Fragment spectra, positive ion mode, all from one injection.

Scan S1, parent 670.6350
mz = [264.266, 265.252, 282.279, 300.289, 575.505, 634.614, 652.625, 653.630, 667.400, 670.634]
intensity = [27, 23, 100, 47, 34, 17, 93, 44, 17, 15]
ion = ["", "C18H33O+", "C18H36NO+", "C18H38NO2+", "", "C41H80NO3+", "C41H82NO4+", "", "", "precursor"]
Likely formula C41H83NO5 ([M+H]+, ion C41H84NO5+). A better scan would help confirm this. Observed at 631 s.

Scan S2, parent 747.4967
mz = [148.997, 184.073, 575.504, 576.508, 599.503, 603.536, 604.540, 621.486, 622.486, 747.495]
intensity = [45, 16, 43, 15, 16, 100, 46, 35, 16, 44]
ion = ["C2H7NaO4P+", "", "C37H67O4+", "", "", "C39H71O4+", "", "", "", "precursor"]
Likely formula C41H73O8P ([M+Na]+, ion C41H73NaO8P+). Class: Glycerophospholipids. Observed at 634 s.
Candidates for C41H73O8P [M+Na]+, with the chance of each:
  CCCCCC=CCC=CCCCCCCCC(=O)OCC(COP(=O)(O)OCC)OC(=O)CCCCCCCC=CCC=CCCCCC: 0.30
  CCCC=CCC=CCCCCCCCC(=O)OCC(COP(=O)(O)OCC)OC(=O)CCCCCCCCCC=CCC=CCCCCC: 0.12
  CCC=CCC=CCC=CCC=CCCC(=O)OC(COC(=O)CCCCCCCCCCCCCCCCCCC)COP(=O)(O)OCC: 0.05
  CCCCC=CCC=CCCCCCCCC(=O)OCC(COP(=O)(O)OCC)OC(=O)CCCCCCCC=CCC=CCCCCCC: 0.04
  none of these: 0.49

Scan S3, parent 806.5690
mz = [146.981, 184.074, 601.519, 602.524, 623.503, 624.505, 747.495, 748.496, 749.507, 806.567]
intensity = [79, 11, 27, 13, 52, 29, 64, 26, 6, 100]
ion = ["C2H5NaO4P+", "", "", "", "", "C35H72NNaO4P+", "C41H73NaO8P+", "", "C41H75NaO8P+", "precursor"]
Ion formula probably C44H82NNaO8P+. Class: Glycerophospholipids. Observed at 636 s.

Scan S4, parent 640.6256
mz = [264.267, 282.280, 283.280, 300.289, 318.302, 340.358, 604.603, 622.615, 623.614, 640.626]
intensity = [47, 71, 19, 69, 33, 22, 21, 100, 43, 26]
ion = ["C18H34N+", "C18H36NO+", "", "C18H38NO2+", "", "C22H46NO+", "C40H78NO2+", "C40H80NO3+", "", "precursor"]
Probably Cer 40:0;O3, C40H81NO4, as [M+H]+. Observed at 644 s.

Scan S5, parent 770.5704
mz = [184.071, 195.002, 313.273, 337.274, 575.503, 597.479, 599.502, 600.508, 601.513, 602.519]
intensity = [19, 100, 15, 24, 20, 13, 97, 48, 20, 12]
ion = ["", "", "C19H37O3+", "C21H37O3+", "C37H67O4+", "", "C39H67O4+", "C35H71NO4P+", "", ""]
Ion formula probably C43H81NO8P+. Observed at 659 s.

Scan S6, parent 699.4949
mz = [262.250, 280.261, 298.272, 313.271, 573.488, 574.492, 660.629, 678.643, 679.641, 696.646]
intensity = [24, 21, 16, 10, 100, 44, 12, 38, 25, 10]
ion = ["", "", "", "C19H37O3+", "C37H65O4+", "", "", "", "", ""]
Likely formula C39H71O8P ([M+H]+, ion C39H72O8P+). Class: Glycerophospholipids. Observed at 675 s.
Candidates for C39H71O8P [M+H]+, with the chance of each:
  CCCCCC=CCC=CCCCCCCCC(=O)OC(COC(=O)CCCCCCCC=CCCCCCC)COP(=O)(O)OCC: 0.19
  CCC=CCC=CCC=CCCCCCCCCCC(=O)OC(COC(=O)CCCCCCCCCCCCC)COP(=O)(O)OCC: 0.12
  CCCCC=CCC=CCCCCCCCC(=O)OC(COC(=O)CCCCCCCC=CCCCCCCC)COP(=O)(O)OCC: 0.07
  CCCC=CCC=CCCCCCCCC(=O)OC(COC(=O)CCCCCCCC=CCCCCCCCC)COP(=O)(O)OCC: 0.07
  CCCC=CCCCCCCCC(=O)OCC(COP(=O)(O)OCC)OC(=O)CCCCCCCCCC=CCC=CCCCCCC: 0.06
  none of these: 0.49

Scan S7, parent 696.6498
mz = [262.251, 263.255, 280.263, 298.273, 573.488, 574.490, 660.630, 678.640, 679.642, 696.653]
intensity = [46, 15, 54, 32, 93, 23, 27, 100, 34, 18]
ion = ["C18H32N+", "", "C18H34NO+", "C18H36NO2+", "", "", "C43H82NO3+", "C43H84NO4+", "", "precursor"]
Likely formula C43H85NO5 ([M+H]+, ion C43H86NO5+). Observed at 677 s.

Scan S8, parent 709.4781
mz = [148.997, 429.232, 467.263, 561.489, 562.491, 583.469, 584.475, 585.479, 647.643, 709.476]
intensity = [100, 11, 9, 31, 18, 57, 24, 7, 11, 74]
ion = ["C2H7NaO4P+", "", "", "C36H65O4+", "", "", "", "", "", "precursor"]
Likely formula C38H71O8P ([M+Na]+, ion C38H71NaO8P+). Class: Glycerophospholipids. Observed at 680 s.
Candidates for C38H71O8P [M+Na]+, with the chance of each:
  CCCCCC=CCC=CCCCCCCCC(=O)OC(COC(=O)CCCCCCCCCCCCCC)COP(=O)(O)OCC: 0.19
  CCCCC=CCC=CCCCCCCCC(=O)OC(COC(=O)CCCCCCCCCCCCCCC)COP(=O)(O)OCC: 0.14
  CCCC=CCC=CCCCCCCCC(=O)OC(COC(=O)CCCCCCCCCCCCCCCC)COP(=O)(O)OCC: 0.06
  CCCCC=CCCCCCCCC(=O)OCC(COP(=O)(O)OCC)OC(=O)CCCCCCCC=CCCCCCCCCC: 0.05
  CCCC=CCCCCCCCC(=O)OCC(COP(=O)(O)OCC)OC(=O)CCCCCCCCCC=CCCCCCCCC: 0.03
  none of these: 0.53

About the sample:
Source given for the study: food metagenome
Acquired on: maXis
Material: food
Method: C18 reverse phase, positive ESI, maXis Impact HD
Extract: ethanol-water
Data set: GFOP - Food - Plate1-26;28
Keywords: Food, Global FoodOmics, GFOP, Beverage
